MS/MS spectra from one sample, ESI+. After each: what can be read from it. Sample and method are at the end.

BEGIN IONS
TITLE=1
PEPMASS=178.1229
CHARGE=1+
56.9653 2
58.0657 19 C3H8N+
59.0735 1
73.0288 7
91.0544 10 C7H7+ (loss of C4H9NO)
105.0336 2 C7H5O+ (loss of C4H11N)
119.0493 44 C8H7O+ (loss of C3H9N)
120.0526 4
128.9508 3
131.0017 3
146.9615 2
149.0124 12
167.0229 3
178.1228 100 C11H16NO+ precursor
END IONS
Ion C11H16NO+, likely [M]+ of C11H16NO; structure open. RT 1.4 min.
Possible structures for C11H16NO [M]+ (probability): trimethyl(phenacyl)azanium, C[N+](C)(C)CC(=O)c1ccccc1: 0.51 | something else: 0.49

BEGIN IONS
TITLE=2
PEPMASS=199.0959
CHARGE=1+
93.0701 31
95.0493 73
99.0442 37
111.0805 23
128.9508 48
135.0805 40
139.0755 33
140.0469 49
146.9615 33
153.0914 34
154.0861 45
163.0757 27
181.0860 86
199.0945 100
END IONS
Precursor loses H2O to 181.0860, CH2O2 to 153.0914, C2H4O2 to 139.0755, CH2O2 + H2O to 135.0805. Fragments with one fitting formula: 93.0701 C7H9+. RT 1.4 min.

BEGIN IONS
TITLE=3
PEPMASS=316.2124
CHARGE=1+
85.0286 4 C4H5O2+
87.0443 50 C4H7O2+
89.0599 5 C4H9O2+
105.0337 16 C7H5O+
123.0442 7 C7H7O2+
149.0600 100 C9H9O2+
150.0634 14
159.0655 6 C7H11O4+
165.0549 19 C9H9O3+
175.0968 12 C8H15O4+
176.0911 6 C7H14NO4+
216.1234 24 C10H18NO4+
217.1264 3
316.2119 30 C16H30NO5+ precursor
END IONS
Ion C16H30NO5+, likely [M+H]+ of C16H29NO5; structure open. This scan alone may not settle the call. RT 1.6 min.
Possible structures for C16H29NO5 [M+H]+ (probability): COC(=O)CCC(=O)OCCN1C(C)(C)CC(O)CC1(C)C: 0.44 | C=C(CC(=O)OC)OOCCN1C(C)(C)CC(O)CC1(C)C: 0.05 | COC(=O)CCC(=O)OCCN1C(C)(C)CCC(O)C1(C)C: 0.03 | something else: 0.48

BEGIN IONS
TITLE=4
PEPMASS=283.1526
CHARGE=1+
89.0599 29 C4H9O2+
95.0492 8 C6H7O+
99.0442 11 C5H7O2+
109.0650 4 C7H9O+
114.0664 49
133.0860 12 C6H13O3+
205.1225 4 C13H17O2+ (loss of H7NaO3)
239.1495 5
241.0161 7
247.1324 5
259.0263 7
265.1412 13 C13H22NaO4+ (loss of H2O)
266.1449 3
283.1516 100 C13H24NaO5+ precursor
END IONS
Ion C13H24NaO5+, likely [M+Na]+ of C13H24O5; structure open. This scan alone may not settle the call. RT 1.8 min.

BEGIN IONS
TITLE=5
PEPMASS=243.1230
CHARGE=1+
81.0701 25 C6H9+
95.0492 49 C6H7O+
95.0856 30 C7H11+
99.0442 42 C5H7O2+
107.0857 25 C8H11+
109.0649 28 C7H9O+
123.0805 100 C8H11O+
125.0962 29 C8H13O+
141.0911 23 C8H13O2+
143.1068 26 C8H15O2+
149.0963 58 C10H13O+ (loss of C2H6O4)
151.0756 30 C9H11O2+ (loss of C3H8O3)
153.0912 29 C9H13O2+ (loss of C3H6O3)
207.1382 69
END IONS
Ion C12H19O5+, likely [M+H]+ of C12H18O5; structure open. RT 1.9 min.

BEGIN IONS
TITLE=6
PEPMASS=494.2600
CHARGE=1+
81.0702 15 C6H9+
89.0599 20
115.0755 16 C6H11O2+
126.0221 42 C2H8NO3S+
133.1013 23 C10H13+
145.1014 15 C11H13+
157.1015 18 C12H13+
159.1172 17 C12H15+
209.1328 100 C16H17+
210.1362 18
253.1953 18 C19H25+
333.2215 28 C24H29O+
351.1640 17 C19H27O4S+
351.2319 25 C24H31O2+
END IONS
Best ion formula, uncertain: C26H40NO6S+. RT 2.5 min.

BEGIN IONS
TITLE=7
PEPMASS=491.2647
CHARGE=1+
85.0650 17 C5H9O+
133.1013 16 C10H13+
145.1014 12 C11H13+
147.1170 14 C11H15+
157.1015 13 C12H13+
159.1172 29 C12H15+
201.1275 11 C14H17O+
209.1329 13 C16H17+
223.1488 12 C17H19+
253.1951 12 C19H25+
279.2107 40 C21H27+
297.2211 100 C21H29O+
298.2245 25
315.2321 33 C21H31O2+
END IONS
Best ion formula, uncertain: C27H39O8+. Class: Steroids and steroid derivatives. RT 2.6 min.

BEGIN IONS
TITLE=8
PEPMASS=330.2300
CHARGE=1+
81.0702 29 C6H9+
85.0287 100 C4H5O2+
95.0856 32 C7H11+
97.0650 96 C6H9O+
107.0857 28 C8H11+
109.0650 71 C7H9O+
109.1014 41 C8H13+
125.0963 31 C8H13O+
127.1119 26 C8H15O+
149.0600 25 C9H9O2+
167.1070 25 C10H15O2+
295.2044 35
313.2156 41
330.2289 73 C17H32NO5+ precursor
END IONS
Best ion formula, uncertain: C17H32NO5+. This scan alone may not settle the call. RT 2.6 min.

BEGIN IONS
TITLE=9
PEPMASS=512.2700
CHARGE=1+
81.0702 52 C6H9+
85.0287 98 C4H5O2+
93.0701 35 C7H9+
119.0857 35 C9H11+
126.0221 100 C2H8NO3S+
133.1013 67 C10H13+
141.0184 49 C6H5O4+
145.1014 34 C11H13+
159.1171 39 C12H15+
209.1330 67 C16H17+
281.2261 62 C21H29+
299.2368 62 C21H31O+
333.2215 80 C24H29O+
351.2324 37 C24H31O2+
END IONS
Ion C26H42NO7S+, likely [M+H]+ of C26H41NO7S; structure open. Class: Steroids and steroid derivatives. RT 2.7 min.

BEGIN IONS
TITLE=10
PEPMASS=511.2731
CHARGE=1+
81.0702 26 C6H9+
95.0857 32 C7H11+
121.1013 29 C9H13+
131.0858 33 C10H11+
133.1013 72 C10H13+
145.1014 38 C11H13+
157.1015 65 C12H13+
159.1171 40 C12H15+
211.1484 36 C16H19+
239.1798 34 C18H23+
253.1953 73 C19H25+
351.1630 61 C19H27O4S+
395.2950 100
396.2987 31
END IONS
Ion C27H43O7S+, likely [M+H]+ of C27H42O7S; structure open. Class: Steroids and steroid derivatives. RT 2.8 min.

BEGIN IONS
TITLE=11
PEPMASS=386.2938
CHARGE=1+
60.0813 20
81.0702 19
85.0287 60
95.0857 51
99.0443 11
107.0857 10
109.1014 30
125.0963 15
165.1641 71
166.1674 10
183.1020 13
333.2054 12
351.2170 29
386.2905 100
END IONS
Fragments with one fitting formula: 165.1641 C12H21+, 109.1014 C8H13+, 107.0857 C8H11+, 99.0443 C5H7O2+, 95.0857 C7H11+, 85.0287 C4H5O2+, 81.0702 C6H9+, 60.0813 C3H10N+. Possible markers: 85.0287 (the acylcarnitine marker). RT 2.9 min.

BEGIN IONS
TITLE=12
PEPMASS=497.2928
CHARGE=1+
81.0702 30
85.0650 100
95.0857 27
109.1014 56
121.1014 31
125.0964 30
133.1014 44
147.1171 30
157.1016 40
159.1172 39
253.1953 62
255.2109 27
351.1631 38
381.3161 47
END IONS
Fragments with one fitting formula: 159.1172 C12H15+, 157.1016 C12H13+, 147.1171 C11H15+, 133.1014 C10H13+, 125.0964 C8H13O+, 121.1014 C9H13+, 109.1014 C8H13+, 95.0857 C7H11+, 85.0650 C5H9O+, 81.0702 C6H9+. Tentative formulas, best first: C30H42ClN2O2+, score 0.09. RT 3.0 min.

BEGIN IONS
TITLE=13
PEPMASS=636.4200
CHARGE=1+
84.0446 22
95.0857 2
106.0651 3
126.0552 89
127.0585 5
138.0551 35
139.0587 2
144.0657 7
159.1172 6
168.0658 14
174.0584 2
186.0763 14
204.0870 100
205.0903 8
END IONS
Fragments with one fitting formula: 159.1172 C12H15+, 144.0657 C6H10NO3+, 84.0446 C4H6NO+. Possible markers: 84.0446 (glutamate or glutamine fragment). RT 3.0 min.

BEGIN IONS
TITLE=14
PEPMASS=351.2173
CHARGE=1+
81.0702 19 C6H9+
93.0701 20 C7H9+
95.0858 22 C7H11+
99.0443 25 C5H7O2+
107.0859 21 C8H11+
149.0602 23 C9H9O2+
155.0709 26 C8H11O3+
157.1012 28 C12H13+
173.0822 18
217.0614 27
253.1958 28
304.1081 38
333.2062 17
351.2147 100 C18H32NaO5+ precursor
END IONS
Ion C18H32NaO5+, likely [M+Na]+ of C18H32O5; structure open. RT 3.0 min.

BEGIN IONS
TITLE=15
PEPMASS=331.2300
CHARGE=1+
60.0450 12
81.0702 14 C6H9+
95.0857 13 C7H11+
97.0650 61 C6H9O+
107.0857 11 C8H11+
109.0650 53 C7H9O+
109.1014 10 C8H13+
127.0757 14 C7H11O2+
137.0600 18 C8H9O2+
149.0601 100 C9H9O2+
173.0812 18
277.2161 11 C18H29O2+ (loss of C3H2O)
315.1806 15
331.2270 50 C21H31O3+ precursor
END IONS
Best ion formula, uncertain: C21H31O3+. RT 3.0 min.

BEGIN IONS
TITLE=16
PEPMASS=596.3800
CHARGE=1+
81.0701 3
84.0446 19 C4H6NO+
126.0551 84 C6H8NO2+
127.0586 5
135.1169 3
138.0551 45 C7H8NO2+
139.0586 3
144.0657 9 C6H10NO3+
168.0658 18 C8H10NO3+
186.0763 18 C8H12NO4+
204.0870 100 C8H14NO5+
205.0905 8
285.1232 15
357.2792 4
END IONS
[M+H]+ of C32H53NO9; a weak lead is CC(=O)NC1C(OC2CC3C4CCC(C(C)CCC(=O)O)C4(C)CCC3C3(C)CCC(O)CC23)OC(CO)C(O)C1O or something close to it. Class: Steroids and steroid derivatives. RT 3.1 min.
Possible structures for C32H53NO9 [M+H]+ (probability): CC(=O)NC1C(OC2CC3C4CCC(C(C)CCC(=O)O)C4(C)CCC3C3(C)CCC(O)CC23)OC(CO)C(O)C1O: 0.11 | CC(=O)NC1C(OC2CCC3(C)C(C2)CC(O)C2C3CCC3(C)C(C(C)CCC(=O)O)CCC23)OC(CO)C(O)C1O: 0.08 | CC(=O)NC1C(OC2CC3CC(O)CCC3(C)C3CCC4(C)C(C(C)CCC(=O)O)CCC4C23)OC(CO)C(O)C1O: 0.05 | CC(=O)NC1C(OC2CCC3(C)C(CCC4C3CC(O)C3(C)C(C(C)CCC(=O)O)CCC43)C2)OC(CO)C(O)C1O: 0.05 | CC(=O)NC1C(OC2CCC3(C)C(C2)C(O)CC2C4CCC(C(C)CCC(=O)O)C4(C)CCC23)OC(CO)C(O)C1O: 0.04 | something else: 0.67

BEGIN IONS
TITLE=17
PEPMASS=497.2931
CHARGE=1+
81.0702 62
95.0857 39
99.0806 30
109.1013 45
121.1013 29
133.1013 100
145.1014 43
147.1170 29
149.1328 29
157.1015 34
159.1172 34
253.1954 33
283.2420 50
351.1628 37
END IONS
Fragments with one fitting formula: 159.1172 C12H15+, 157.1015 C12H13+, 149.1328 C11H17+, 147.1170 C11H15+, 145.1014 C11H13+, 133.1013 C10H13+, 121.1013 C9H13+, 109.1013 C8H13+, 95.0857 C7H11+, 81.0702 C6H9+. Tentative formulas, best first: C27H45O6S+, score 0.48; C30H41O6+, score 0.44. RT 3.2 min.

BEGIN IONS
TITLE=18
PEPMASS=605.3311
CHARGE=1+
81.0701 53 C6H9+
95.0856 69 C7H11+
97.0649 49 C6H9O+
97.1013 53 C7H13+
107.0858 50 C8H11+
109.1014 55 C8H13+
123.0806 47 C8H11O+
125.0963 82 C8H13O+
189.1129 49 C9H17O4+
227.1272 100 C12H19O4+
245.1378 45 C12H21O5+
267.1750 58 C19H23O+
393.2787 84 C27H37O2+
551.2990 43 C33H43O7+ (loss of 3 H2O)
END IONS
Best ion formula, uncertain: C33H49O10+. Another ion of the same compound would help confirm this. RT 3.2 min.

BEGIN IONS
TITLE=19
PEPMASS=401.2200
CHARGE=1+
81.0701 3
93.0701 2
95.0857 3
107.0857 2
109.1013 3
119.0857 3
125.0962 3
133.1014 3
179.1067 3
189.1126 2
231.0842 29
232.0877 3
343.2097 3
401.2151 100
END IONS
Fragments with one fitting formula: 133.1014 C10H13+, 119.0857 C9H11+, 109.1013 C8H13+, 107.0857 C8H11+, 95.0857 C7H11+, 93.0701 C7H9+, 81.0701 C6H9+. RT 3.2 min.

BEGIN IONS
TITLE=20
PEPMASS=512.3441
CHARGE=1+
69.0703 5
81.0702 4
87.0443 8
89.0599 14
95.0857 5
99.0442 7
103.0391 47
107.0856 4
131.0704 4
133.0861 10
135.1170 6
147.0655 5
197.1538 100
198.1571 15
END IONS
Fragments with one fitting formula: 135.1170 C10H15+, 103.0391 C4H7O3+, 95.0857 C7H11+, 89.0599 C4H9O2+, 87.0443 C4H7O2+. Tentative formulas, best first: C24H50NO10+, score 0.49. RT 3.2 min.

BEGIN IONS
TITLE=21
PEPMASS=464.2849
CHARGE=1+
81.0702 39 C6H9+
97.1013 45 C7H13+
121.1013 48 C9H13+
125.0962 62 C8H13O+
126.0221 70
139.1119 53 C9H15O+
189.1124 49 C9H17O4+
203.1278 53 C10H19O4+
227.1280 89 C12H19O4+
241.1435 100 C13H21O4+
245.1384 59 C12H21O5+
259.1539 54 C13H23O5+
411.2383 32 C22H35O7+ (loss of 2 H2O + NH3)
429.2486 82 C22H37O8+ (loss of H2O + NH3)
END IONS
Best ion formula, uncertain: C22H42NO9+. RT 3.2 min.

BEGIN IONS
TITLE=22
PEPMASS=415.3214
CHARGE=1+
76.0396 37
81.0701 24 C6H9+
95.0857 26 C7H11+
97.1013 72 C7H13+
109.1013 23 C8H13+
133.1012 39 C10H13+
145.1013 25 C11H13+
147.1170 30 C11H15+
159.1171 36 C12H15+
253.1952 52 C19H25+
271.2056 100 C19H27O+
351.3051 55 C26H39+ (loss of CH2O2 + H2O)
369.3156 40 C26H41O+ (loss of CH2O2)
415.3212 37 C27H43O3+ precursor
END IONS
Ion C27H43O3+, likely [M+H]+ of C27H42O3; structure open. RT 3.2 min.
Possible structures for C27H42O3 [M+H]+ (probability): CC1CCC(C(C)C2CCC3C4CC=C5CC(O)CCC5(C)C4CCC23C)OC1=O: 0.07 | CC(C)CC=CC(C(=O)O)C1CCC2C3CC=C4CC(O)CCC4(C)C3CCC12C (in silico): 0.04 | something else: 0.89

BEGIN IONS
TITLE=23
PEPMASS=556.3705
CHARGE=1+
60.0813 7
69.0703 6 C5H9+
81.0702 8 C6H9+
85.0286 42 C4H5O2+
87.0442 9 C4H7O2+
89.0599 19 C4H9O2+
95.0857 9 C7H11+
99.0442 8 C5H7O2+
103.0391 48 C4H7O3+
130.0865 8
133.0862 13 C6H13O3+
135.1170 6 C10H15+
197.1538 100 C12H21O2+
198.1570 13
END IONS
Best ion formula, uncertain: C26H54NO11+. RT 3.2 min.
Possible structures for C26H50O11 [M+NH4]+ (probability): CCCCCCCCCCCCCCOC1OC(CO)C(OC2OC(CO)C(O)C(O)C2O)C(O)C1O: 0.21 | something else: 0.79

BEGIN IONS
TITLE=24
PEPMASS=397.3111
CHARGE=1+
81.0702 65 C6H9+
93.0701 40 C7H9+
95.0858 52 C7H11+
97.1015 31 C7H13+
107.0857 47 C8H11+
109.1014 59 C8H13+
119.0858 33 C9H11+
121.1013 36 C9H13+
133.1014 44 C10H13+
145.1016 49 C11H13+
147.1171 43 C11H15+
159.1173 59 C12H15+
209.1175 67
397.3116 100 C27H41O2+ precursor
END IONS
Composition C27H41O2+; not identified further. RT 3.3 min.
Possible structures (probability): 3beta,7alpha-Dihydroxy-5-cholestenoate, CC(CCCC(C)C1CCC2C3C(O)C=C4CC(O)CCC4(C)C3CCC12C)C(=O)O as [M+H-2H2O]+: 0.08 | delta7-Dafachronic acid, CC(CCCC(C)C1CCC2C3=CCC4CC(=O)CCC4(C)C3CCC21C)C(=O)O as [M+H-H2O]+: 0.03 | something else: 0.89

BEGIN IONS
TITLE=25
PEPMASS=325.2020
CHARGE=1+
71.0860 44 C5H11+
81.0702 25 C6H9+
93.0701 26 C7H9+
95.0858 30 C7H11+
99.0807 44 C6H11O+
123.0807 41 C8H11O+
137.0963 34 C9H13O+
151.0758 27 C9H11O2+
165.0914 34 C10H13O2+
191.1070 100 C12H15O2+
205.1229 30 C13H17O2+
209.1176 33 C12H17O3+
289.1799 91 C18H25O3+ (loss of 2 H2O)
307.1900 54 C18H27O4+ (loss of H2O)
END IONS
A weak lead: FA 18:4;O3, C18H28O5, [M+H]+. RT 3.4 min.

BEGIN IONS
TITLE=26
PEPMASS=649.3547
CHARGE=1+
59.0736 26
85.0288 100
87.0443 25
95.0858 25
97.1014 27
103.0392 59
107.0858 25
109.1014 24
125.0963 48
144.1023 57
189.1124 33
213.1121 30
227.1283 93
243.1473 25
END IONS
Fragments with one fitting formula: 144.1023 C7H14NO2+, 109.1014 C8H13+, 107.0858 C8H11+, 103.0392 C4H7O3+, 97.1014 C7H13+, 95.0858 C7H11+, 87.0443 C4H7O2+, 85.0288 C4H5O2+. Tentative formulas, best first: C30H53N2O13+, score 0.10. RT 3.4 min.

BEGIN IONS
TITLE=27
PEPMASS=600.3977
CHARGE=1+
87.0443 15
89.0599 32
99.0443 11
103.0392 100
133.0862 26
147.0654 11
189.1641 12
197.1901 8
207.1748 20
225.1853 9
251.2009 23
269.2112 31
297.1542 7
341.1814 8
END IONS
Fragments with one fitting formula: 103.0392 C4H7O3+, 89.0599 C4H9O2+, 87.0443 C4H7O2+. Possible markers: 89.0599 (polyethylene glycol unit). RT 3.4 min.

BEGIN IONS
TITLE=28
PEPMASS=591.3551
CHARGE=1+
81.0702 24 C6H9+
83.0858 26 C6H11+
95.0857 25 C7H11+
97.1014 38 C7H13+
107.0856 21 C8H11+
123.0806 36 C8H11O+
125.0963 56 C8H13O+
141.0184 55 C6H5O4+
189.1124 45 C9H17O4+
227.1278 57 C12H19O4+
228.1314 21
379.3000 23 C27H39O+
397.3106 100 C27H41O2+
398.3143 29
END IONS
Best ion formula, uncertain: C33H51O9+. RT 3.5 min.

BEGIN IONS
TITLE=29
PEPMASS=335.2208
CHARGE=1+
69.0703 3 C5H9+
81.0701 4 C6H9+
83.0858 3 C6H11+
89.0599 3
95.0858 3 C7H11+
97.1014 3 C7H13+
99.0806 2 C6H11O+
107.0856 3 C8H11+
125.0963 4 C8H13O+
151.0966 2 C6H15O4+
171.1021 3 C9H15O3+
189.1124 12 C9H17O4+
317.2106 4 C18H30NaO3+ (loss of H2O)
335.2195 100 C18H32NaO4+ precursor
END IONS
Ion C18H32NaO4+, likely [M+Na]+ of C18H32O4; structure open. This scan alone may not settle the call. RT 3.6 min.

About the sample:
Sample origin: Homo sapiens
MS platform: Q Exactive
Study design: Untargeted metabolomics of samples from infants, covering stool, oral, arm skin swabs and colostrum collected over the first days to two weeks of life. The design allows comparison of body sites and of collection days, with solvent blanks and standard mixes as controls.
This injection: extract: ethanol-water (9:1); time: day 4; material: feces; method: C18 reverse phase, positive ESI, Q Exactive
